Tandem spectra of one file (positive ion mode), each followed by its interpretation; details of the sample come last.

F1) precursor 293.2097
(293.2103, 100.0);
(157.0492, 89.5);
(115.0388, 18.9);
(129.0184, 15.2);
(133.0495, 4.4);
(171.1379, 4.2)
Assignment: Ion formula C18H29O3+; adduct and structure open. A better scan would help confirm this. Eluted at 625 s.

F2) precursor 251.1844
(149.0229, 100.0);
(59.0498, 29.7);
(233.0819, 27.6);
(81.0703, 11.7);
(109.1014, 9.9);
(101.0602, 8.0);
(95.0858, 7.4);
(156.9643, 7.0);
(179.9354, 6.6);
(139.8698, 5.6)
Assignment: Best ion formula, uncertain: C12H27O5+. This spectrum alone may not be enough to confirm it. Some main peaks are unassigned, so the spectrum may be mixed. Eluted at 625 s.

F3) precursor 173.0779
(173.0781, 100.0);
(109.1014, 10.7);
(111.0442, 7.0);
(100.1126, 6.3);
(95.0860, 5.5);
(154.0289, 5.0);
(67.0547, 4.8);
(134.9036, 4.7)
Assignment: Ion formula C6H14NaO4+; adduct and structure open. Another ion of the same compound would help confirm this. Eluted at 625 s.

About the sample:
The study covers: Bacteria, Fungi
Instrument: Q Exactive Plus
Preparation in this study: Swabs preserved in 50% ethanol; HPLC-MS/MS on Q Exactive, XBridge BEH Shield RP18 column, water/acetonitrile with 0.1% formic acid, positive mode, HCD MS2; Compound Discoverer processing.
Run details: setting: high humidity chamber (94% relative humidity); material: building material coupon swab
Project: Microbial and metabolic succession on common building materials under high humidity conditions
